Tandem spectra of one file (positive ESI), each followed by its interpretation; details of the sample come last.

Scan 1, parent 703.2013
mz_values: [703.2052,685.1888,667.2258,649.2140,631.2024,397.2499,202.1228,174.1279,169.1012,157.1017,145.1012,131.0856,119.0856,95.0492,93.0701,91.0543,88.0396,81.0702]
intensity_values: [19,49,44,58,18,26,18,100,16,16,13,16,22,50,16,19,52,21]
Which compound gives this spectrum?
Neutral losses: HCl to 667.2258. By mass alone: 174.1279 C12H16N+, 169.1012 C13H13+, 157.1017 C12H13+, 145.1012 C11H13+, 131.0856 C10H11+, 119.0856 C9H11+, 95.0492 C6H7O+, 93.0701 C7H9+, 91.0543 C7H7+, 88.0396 C3H6NO2+, 81.0702 C6H9+. Possible markers: 91.0543 (benzyl or tropylium). Observed at 487 s.

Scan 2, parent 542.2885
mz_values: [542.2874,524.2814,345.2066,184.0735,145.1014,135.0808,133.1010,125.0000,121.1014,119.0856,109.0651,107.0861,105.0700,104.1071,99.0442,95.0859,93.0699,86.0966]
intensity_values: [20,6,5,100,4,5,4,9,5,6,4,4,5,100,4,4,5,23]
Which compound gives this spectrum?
Tentative formulas, best first: C27H45NO8P+ (score 0.76, explains 96%). Assuming C27H45NO8P+: fragments: 345.2066 C21H29O4+, 184.0735 C5H15NO4P+, 145.1014 C11H13+, 135.0808 C9H11O+, 125.0000 C2H6O4P+, 121.1014 C9H13+, 119.0856 C9H11+, 109.0651 C7H9O+, 107.0861 C8H11+, 105.0700 C8H9+, 104.1071 C5H14NO+, 99.0442 C5H7O2+, 93.0699 C7H9+, 86.0966 C5H12N+. Observed at 477 s.

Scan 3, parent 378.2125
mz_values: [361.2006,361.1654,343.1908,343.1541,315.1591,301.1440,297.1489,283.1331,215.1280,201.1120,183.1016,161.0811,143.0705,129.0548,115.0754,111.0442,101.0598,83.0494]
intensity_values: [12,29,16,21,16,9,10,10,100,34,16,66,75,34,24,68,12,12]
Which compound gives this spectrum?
[M+NH4]+ of C17H28O8; a weak lead is 9-[2-(5-carboxypentanoyloxy)ethoxy]-9-oxononanoic acid, O=C(O)CCCCCCCC(=O)OCCOC(=O)CCCCC(=O)O or something close to it. Estimated probability 0.50. Observed at 471 s.
Peak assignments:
- 215.1280 C11H19O4+
- 201.1120 C10H17O4+
- 183.1016 C10H15O3+
- 161.0811 C7H13O4+
- 143.0705 C7H11O3+
- 129.0548 C6H9O3+
- 115.0754 C6H11O2+
- 111.0442 C6H7O2+
- 101.0598 C5H9O2+
- 83.0494 C5H7O+

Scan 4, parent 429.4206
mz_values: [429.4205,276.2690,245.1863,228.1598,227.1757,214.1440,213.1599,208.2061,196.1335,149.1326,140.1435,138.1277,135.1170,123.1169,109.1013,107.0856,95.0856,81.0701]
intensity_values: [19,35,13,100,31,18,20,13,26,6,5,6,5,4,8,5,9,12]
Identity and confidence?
Best ion formula, uncertain: C29H53N2+. Some main peaks are unassigned, so the spectrum may be mixed. Observed at 494 s.

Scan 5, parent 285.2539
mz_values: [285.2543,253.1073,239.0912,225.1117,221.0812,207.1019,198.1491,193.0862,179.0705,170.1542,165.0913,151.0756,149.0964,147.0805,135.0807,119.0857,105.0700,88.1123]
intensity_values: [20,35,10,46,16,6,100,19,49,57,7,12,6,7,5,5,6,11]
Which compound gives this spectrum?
Ion C16H33N2O2+, likely [M+H]+ of C16H32N2O2; structure open. Estimated probability 0.87. Observed at 481 s.
Peak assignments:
- 285.2543 C16H33N2O2+ (precursor)
- 198.1491 C11H20NO2+
- 170.1542 C10H20NO+
- 151.0756 C9H11O2+
- 149.0964 C10H13O+
- 147.0805 C10H11O+
- 135.0807 C9H11O+
- 119.0857 C9H11+
- 105.0700 C8H9+
- 88.1123 C5H14N+

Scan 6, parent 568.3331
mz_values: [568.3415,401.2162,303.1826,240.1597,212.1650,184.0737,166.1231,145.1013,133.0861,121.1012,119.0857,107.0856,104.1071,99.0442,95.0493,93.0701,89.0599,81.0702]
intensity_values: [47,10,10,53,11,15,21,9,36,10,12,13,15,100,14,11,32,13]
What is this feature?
Best ion formula, uncertain: C26H50NO12+. Estimated probability 0.56. Observed at 489 s.
Peak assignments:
- 303.1826 C18H25NO3+•
- 240.1597 C13H22NO3+
- 212.1650 C12H22NO2+
- 184.0737 C9H12O4+•
- 166.1231 C10H16NO+
- 145.1013 C11H13+
- 121.1012 C9H13+
- 119.0857 C9H11+
- 107.0856 C8H11+
- 104.1071 C5H14NO+
- 99.0442 C5H7O2+
- 95.0493 C6H7O+
- 93.0701 C7H9+
- 89.0599 C4H9O2+
- 81.0702 C6H9+

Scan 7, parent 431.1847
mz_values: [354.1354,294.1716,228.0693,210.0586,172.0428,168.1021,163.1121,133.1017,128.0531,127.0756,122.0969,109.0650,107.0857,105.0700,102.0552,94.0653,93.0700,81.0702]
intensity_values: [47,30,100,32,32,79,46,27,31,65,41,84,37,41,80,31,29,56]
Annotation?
Best ion formula, uncertain: C19H31N2O7S+. Estimated probability 0.64. Observed at 479 s.
Peak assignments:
- 228.0693 C10H14NO3S+
- 210.0586 C10H12NO2S+
- 172.0428 C7H10NO2S+
- 168.1021 C9H14NO2+
- 163.1121 C11H15O+
- 128.0531 C6H10NS+
- 127.0756 C7H11O2+
- 122.0969 C8H12N+
- 109.0650 C7H9O+
- 107.0857 C8H11+
- 105.0700 C8H9+
- 102.0552 C4H8NO2+
- 94.0653 C6H8N+
- 93.0700 C7H9+
- 81.0702 C6H9+

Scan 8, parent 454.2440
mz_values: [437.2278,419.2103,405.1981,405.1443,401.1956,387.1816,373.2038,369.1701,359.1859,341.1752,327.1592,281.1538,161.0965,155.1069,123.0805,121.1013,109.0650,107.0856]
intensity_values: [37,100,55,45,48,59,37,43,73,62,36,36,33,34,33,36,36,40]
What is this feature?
Ion C23H36NO8+, likely [M+NH4]+ of C23H32O8; structure open. Likely class: Prenol lipids. Estimated probability 0.95. Observed at 476 s.
Peak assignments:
- 401.1956 C23H29O6+
- 387.1816 C22H27O6+
- 369.1701 C22H25O5+
- 359.1859 C21H27O5+
- 341.1752 C21H25O4+
- 327.1592 C20H23O4+
- 161.0965 C11H13O+
- 155.1069 C9H15O2+
- 123.0805 C8H11O+
- 121.1013 C9H13+
- 109.0650 C7H9O+
- 107.0856 C8H11+

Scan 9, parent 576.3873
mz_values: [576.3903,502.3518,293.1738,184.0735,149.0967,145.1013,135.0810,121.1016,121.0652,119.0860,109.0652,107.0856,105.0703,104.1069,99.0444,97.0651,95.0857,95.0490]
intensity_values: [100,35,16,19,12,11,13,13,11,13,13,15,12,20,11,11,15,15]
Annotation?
By mass alone: 149.0967 C10H13O+, 145.1013 C11H13+, 135.0810 C9H11O+, 121.1016 C9H13+, 121.0652 C8H9O+, 119.0860 C9H11+, 109.0652 C7H9O+, 107.0856 C8H11+, 105.0703 C8H9+, 104.1069 C5H14NO+, 99.0444 C5H7O2+, 97.0651 C6H9O+, 95.0857 C7H11+, 95.0490 C6H7O+. Possible markers: 104.1069 (choline). Tentative formulas, best first: C31H55NNaO7+ (score 0.16, explains 95%). Observed at 473 s.

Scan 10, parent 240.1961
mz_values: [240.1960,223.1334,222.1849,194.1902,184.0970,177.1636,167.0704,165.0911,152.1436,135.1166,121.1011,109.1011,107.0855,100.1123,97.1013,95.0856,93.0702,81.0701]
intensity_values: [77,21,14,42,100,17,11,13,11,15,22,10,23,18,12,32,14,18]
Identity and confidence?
The ion is C14H26NO2+. Estimated probability 0.98. Observed at 477 s.
Peak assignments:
- 240.1960 C14H26NO2+ (precursor)
- 222.1849 C14H24NO+
- 194.1902 C13H24N+
- 177.1636 C13H21+
- 152.1436 C10H18N+
- 135.1166 C10H15+
- 121.1011 C9H13+
- 109.1011 C8H13+
- 107.0855 C8H11+
- 100.1123 C6H14N+
- 97.1013 C7H13+
- 95.0856 C7H11+
- 93.0702 C7H9+
- 81.0701 C6H9+

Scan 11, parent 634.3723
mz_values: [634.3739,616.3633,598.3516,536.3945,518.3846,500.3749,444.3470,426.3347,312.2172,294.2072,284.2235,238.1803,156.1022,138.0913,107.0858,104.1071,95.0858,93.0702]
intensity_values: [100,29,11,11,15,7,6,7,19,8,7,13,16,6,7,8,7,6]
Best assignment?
Neutral losses: H2O to 616.3633, 2 H2O to 598.3516. Tentative formulas, best first: C36H53NNaO7+ (score 0.53, explains 90%); C33H57KNO8+ (score 0.47, explains 96%). Top candidate: [M+Na]+ of C36H53NO7. Assuming C36H53NNaO7+: peaks explained: 616.3633 C36H51NNaO6+, 500.3749 C31H50NO4+, 444.3470 C28H46NO3+, 426.3347 C26H45NNaO2+, 312.2172 C17H30NO4+, 294.2072 C17H28NO3+, 238.1803 C14H24NO2+, 156.1022 C8H14NO2+, 138.0913 C8H12NO+, 107.0858 C8H11+, 104.1071 C5H14NO+, 95.0858 C7H11+, 93.0702 C7H9+. Observed at 499 s.

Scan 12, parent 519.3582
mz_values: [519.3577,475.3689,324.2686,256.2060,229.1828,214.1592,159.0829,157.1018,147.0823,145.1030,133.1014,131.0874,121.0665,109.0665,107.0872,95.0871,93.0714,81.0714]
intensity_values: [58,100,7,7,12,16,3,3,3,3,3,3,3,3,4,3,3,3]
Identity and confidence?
Best ion formula, uncertain: C33H47N2O3+. Estimated probability 0.86. Observed at 492 s.
Peak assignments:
- 519.3577 C33H47N2O3+ (precursor)
- 475.3689 C32H47N2O+
- 324.2686 C23H34N+
- 256.2060 C18H26N+
- 229.1828 C16H23N+•
- 214.1592 C15H20N+

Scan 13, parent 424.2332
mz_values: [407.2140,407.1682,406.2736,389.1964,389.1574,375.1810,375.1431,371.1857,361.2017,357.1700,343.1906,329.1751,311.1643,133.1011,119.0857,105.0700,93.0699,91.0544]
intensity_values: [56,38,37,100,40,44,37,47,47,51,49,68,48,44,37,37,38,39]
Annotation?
Ion C22H34NO7+, likely [M+NH4]+ of C22H30O7; structure open. Estimated probability 0.89. Observed at 470 s.
Peak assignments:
- 389.1964 C22H29O6+
- 375.1810 C21H27O6+
- 371.1857 C22H27O5+
- 361.2017 C21H29O5+
- 357.1700 C21H25O5+
- 343.1906 C21H27O4+
- 329.1751 C20H25O4+
- 311.1643 C20H23O3+
- 119.0857 C9H11+
- 105.0700 C8H9+
- 93.0699 C7H9+
- 91.0544 C7H7+

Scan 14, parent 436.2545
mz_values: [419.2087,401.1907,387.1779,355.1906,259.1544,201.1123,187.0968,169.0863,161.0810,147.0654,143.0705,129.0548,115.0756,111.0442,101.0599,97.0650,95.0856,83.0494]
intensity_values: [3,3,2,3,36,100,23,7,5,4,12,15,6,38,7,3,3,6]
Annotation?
[M+NH4]+ of C20H34O9; probably (AA-BD)2 linear, O=C(O)CCCCC(=O)OCCCCOC(=O)CCCCC(=O)OCCCCO or a near isomer. Estimated probability 0.87. Observed at 494 s.
Peak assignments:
- 259.1544 C13H23O5+
- 201.1123 C10H17O4+
- 187.0968 C9H15O4+
- 169.0863 C9H13O3+
- 161.0810 C7H13O4+
- 143.0705 C7H11O3+
- 129.0548 C6H9O3+
- 115.0756 C6H11O2+
- 111.0442 C6H7O2+
- 101.0599 C5H9O2+
- 83.0494 C5H7O+

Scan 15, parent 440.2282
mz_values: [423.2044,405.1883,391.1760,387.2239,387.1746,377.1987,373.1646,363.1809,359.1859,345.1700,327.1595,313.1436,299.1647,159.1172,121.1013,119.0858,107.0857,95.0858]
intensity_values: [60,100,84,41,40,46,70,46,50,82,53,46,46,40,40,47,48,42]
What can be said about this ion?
Ion C22H34NO8+, likely [M+NH4]+ of C22H30O8; structure open. Estimated probability 0.98. Observed at 487 s.
Peak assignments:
- 391.1760 C21H27O7+
- 373.1646 C21H25O6+
- 363.1809 C20H27O6+
- 359.1859 C21H27O5+
- 345.1700 C20H25O5+
- 327.1595 C20H23O4+
- 313.1436 C19H21O4+
- 299.1647 C19H23O3+
- 159.1172 C12H15+
- 121.1013 C9H13+
- 119.0858 C9H11+
- 107.0857 C8H11+
- 95.0858 C7H11+

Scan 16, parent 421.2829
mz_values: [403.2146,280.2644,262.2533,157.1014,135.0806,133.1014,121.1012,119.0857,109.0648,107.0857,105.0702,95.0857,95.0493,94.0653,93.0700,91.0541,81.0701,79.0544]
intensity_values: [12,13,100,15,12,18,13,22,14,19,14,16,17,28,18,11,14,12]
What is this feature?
Best ion formula, uncertain: C20H42N2O5P+. A better scan would help confirm this. Estimated probability 0.69. Observed at 490 s.
Peak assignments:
- 280.2644 C18H34NO+
- 262.2533 C18H32N+
- 157.1014 C12H13+
- 135.0806 C9H11O+
- 121.1012 C9H13+
- 119.0857 C9H11+
- 109.0648 C7H9O+
- 107.0857 C8H11+
- 105.0702 C8H9+
- 95.0857 C7H11+
- 95.0493 C6H7O+
- 94.0653 C6H8N+
- 93.0700 C7H9+
- 91.0541 C7H7+
- 81.0701 C6H9+
- 79.0544 C6H7+

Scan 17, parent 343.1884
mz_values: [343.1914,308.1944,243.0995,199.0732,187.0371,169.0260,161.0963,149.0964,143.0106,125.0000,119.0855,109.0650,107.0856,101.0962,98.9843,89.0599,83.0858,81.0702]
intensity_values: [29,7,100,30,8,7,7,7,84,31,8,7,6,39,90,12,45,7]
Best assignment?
[M+H]+ of C14H31O7P; best candidate, uncertain: bis(2-butoxyethyl) 2-hydroxyethyl phosphate, CCCCOCCOP(=O)(OCCO)OCCOCCCC. Likely class: Organic phosphoric acids and derivatives. Estimated probability 0.60. Observed at 483 s.
Peak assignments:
- 343.1914 C14H32O7P+ (precursor)
- 243.0995 C8H20O6P+
- 199.0732 C6H16O5P+
- 187.0371 C4H12O6P+
- 169.0260 C4H10O5P+
- 161.0963 C11H13O+
- 149.0964 C10H13O+
- 143.0106 C2H8O5P+
- 125.0000 C2H6O4P+
- 119.0855 C9H11+
- 109.0650 C7H9O+
- 107.0856 C8H11+
- 101.0962 C6H13O+
- 98.9843 H4O4P+
- 89.0599 C4H9O2+
- 83.0858 C6H11+
- 81.0702 C6H9+
Ranked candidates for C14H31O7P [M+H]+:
- bis(2-butoxyethyl) 2-hydroxyethyl phosphate, CCCCOCCOP(=O)(OCCO)OCCOCCCC 0.60
- CCCCOCCOCCOP(=O)(O)OCCOCCCC (in silico) 0.05
- something else 0.35

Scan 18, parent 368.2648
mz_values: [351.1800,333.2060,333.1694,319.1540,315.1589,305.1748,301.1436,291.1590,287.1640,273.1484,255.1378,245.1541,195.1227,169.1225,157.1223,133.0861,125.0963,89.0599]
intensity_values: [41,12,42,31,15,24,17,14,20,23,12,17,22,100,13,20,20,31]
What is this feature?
Ion C17H38NO7+, likely [M+NH4]+ of C17H34O7; structure open. Observed at 480 s.

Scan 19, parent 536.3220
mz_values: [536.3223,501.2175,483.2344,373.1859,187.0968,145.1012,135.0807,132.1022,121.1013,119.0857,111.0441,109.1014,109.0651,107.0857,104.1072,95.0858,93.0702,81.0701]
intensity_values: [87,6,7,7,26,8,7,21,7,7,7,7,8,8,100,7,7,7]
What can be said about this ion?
Tentative formulas, best first: C29H46NO8+ (score 0.80, explains 92%). Assuming C29H46NO8+: fragments: 373.1859 C18H29O8+, 187.0968 C9H15O4+, 145.1012 C11H13+, 135.0807 C9H11O+, 121.1013 C9H13+, 119.0857 C9H11+, 111.0441 C6H7O2+, 109.1014 C8H13+, 109.0651 C7H9O+, 107.0857 C8H11+, 95.0858 C7H11+, 93.0702 C7H9+, 81.0701 C6H9+. Observed at 485 s.

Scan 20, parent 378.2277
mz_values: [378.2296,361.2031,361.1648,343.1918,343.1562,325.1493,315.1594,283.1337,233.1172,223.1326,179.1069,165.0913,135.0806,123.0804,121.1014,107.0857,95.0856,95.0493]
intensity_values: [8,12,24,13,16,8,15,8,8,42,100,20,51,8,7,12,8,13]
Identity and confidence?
[M+NH4]+ of C21H28O5; a weak lead is CC(C)(c1ccc(OCCO)cc1)c1ccc(OCCOCCO)cc1 or something close to it. Likely class: Benzene and substituted derivatives. Estimated probability 0.51. Observed at 484 s.
Peak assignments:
- 378.2296 C21H32NO5+ (precursor)
- 343.1918 C21H27O4+
- 315.1594 C19H23O4+
- 283.1337 C18H19O3+
- 233.1172 C14H17O3+
- 223.1326 C13H19O3+
- 179.1069 C11H15O2+
- 165.0913 C10H13O2+
- 135.0806 C9H11O+
- 123.0804 C8H11O+
- 121.1014 C9H13+
- 107.0857 C8H11+
- 95.0856 C7H11+
- 95.0493 C6H7O+
Ranked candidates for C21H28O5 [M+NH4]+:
- CC(C)(c1ccc(OCCO)cc1)c1ccc(OCCOCCO)cc1 0.24
- something else 0.76

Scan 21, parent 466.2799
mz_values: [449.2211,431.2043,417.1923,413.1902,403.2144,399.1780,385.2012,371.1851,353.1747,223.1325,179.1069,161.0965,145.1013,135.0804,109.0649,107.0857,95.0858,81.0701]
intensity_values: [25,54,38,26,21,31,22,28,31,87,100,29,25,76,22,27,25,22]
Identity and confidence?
Ion C25H40NO7+, likely [M+NH4]+ of C25H36O7; structure open. Estimated probability 0.83. Observed at 494 s.
Peak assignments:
- 385.2012 C23H29O5+
- 371.1851 C22H27O5+
- 353.1747 C22H25O4+
- 223.1325 C13H19O3+
- 179.1069 C11H15O2+
- 161.0965 C11H13O+
- 145.1013 C11H13+
- 135.0804 C9H11O+
- 109.0649 C7H9O+
- 107.0857 C8H11+
- 95.0858 C7H11+
- 81.0701 C6H9+

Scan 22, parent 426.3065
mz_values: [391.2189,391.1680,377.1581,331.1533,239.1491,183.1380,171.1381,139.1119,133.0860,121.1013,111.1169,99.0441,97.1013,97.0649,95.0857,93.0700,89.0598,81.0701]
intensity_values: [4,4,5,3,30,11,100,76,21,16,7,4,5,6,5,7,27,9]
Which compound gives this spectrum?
Ion C20H44NO8+, likely [M+NH4]+ of C20H40O8; structure open. Estimated probability 0.90. Observed at 493 s.
Peak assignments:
- 239.1491 C10H23O6+
- 183.1380 C11H19O2+
- 171.1381 C10H19O2+
- 139.1119 C9H15O+
- 121.1013 C9H13+
- 111.1169 C8H15+
- 97.1013 C7H13+
- 97.0649 C6H9O+
- 95.0857 C7H11+
- 93.0700 C7H9+
- 89.0598 C4H9O2+
- 81.0701 C6H9+

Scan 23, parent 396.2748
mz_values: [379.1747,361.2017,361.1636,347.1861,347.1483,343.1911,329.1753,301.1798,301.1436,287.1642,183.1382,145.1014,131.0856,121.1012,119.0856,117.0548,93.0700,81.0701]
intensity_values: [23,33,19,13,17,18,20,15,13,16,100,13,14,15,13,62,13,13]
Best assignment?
Ion C22H38NO5+, likely [M+NH4]+ of C22H34O5; structure open. Estimated probability 0.81. Observed at 499 s.
Peak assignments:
- 301.1798 C19H25O3+
- 183.1382 C11H19O2+
- 145.1014 C11H13+
- 131.0856 C10H11+
- 121.1012 C9H13+
- 119.0856 C9H11+
- 117.0548 C5H9O3+
- 93.0700 C7H9+
- 81.0701 C6H9+

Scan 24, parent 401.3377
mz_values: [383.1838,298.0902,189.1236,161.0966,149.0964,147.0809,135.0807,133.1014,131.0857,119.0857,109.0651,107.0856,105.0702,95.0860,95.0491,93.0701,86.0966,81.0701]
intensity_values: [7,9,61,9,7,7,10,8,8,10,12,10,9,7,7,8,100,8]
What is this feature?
Tentative formulas, best first: C22H45N2O4+ (score 0.68, explains 88%). Top candidate: [M+H]+ of C22H44N2O4. Assuming C22H45N2O4+: peaks explained: 189.1236 C8H17N2O3+, 161.0966 C11H13O+, 149.0964 C10H13O+, 147.0809 C10H11O+, 135.0807 C9H11O+, 131.0857 C10H11+, 119.0857 C9H11+, 109.0651 C7H9O+, 107.0856 C8H11+, 105.0702 C8H9+, 95.0860 C7H11+, 95.0491 C6H7O+, 93.0701 C7H9+, 86.0966 C5H12N+, 81.0701 C6H9+. Observed at 490 s.

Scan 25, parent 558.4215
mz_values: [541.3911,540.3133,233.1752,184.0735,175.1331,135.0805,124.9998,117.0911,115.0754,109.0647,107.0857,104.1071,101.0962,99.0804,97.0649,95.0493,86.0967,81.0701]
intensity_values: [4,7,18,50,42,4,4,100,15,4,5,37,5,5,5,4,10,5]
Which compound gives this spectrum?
By mass alone: 117.0911 C6H13O2+, 115.0754 C6H11O2+, 104.1071 C5H14NO+, 86.0967 C5H12N+, 81.0701 C6H9+. Possible markers: 104.1071 (choline). Observed at 499 s.

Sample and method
Source given for the study: Ocean Environmental Samples
Instrument: Q Exactive
Run details: method: Q Exactive
Data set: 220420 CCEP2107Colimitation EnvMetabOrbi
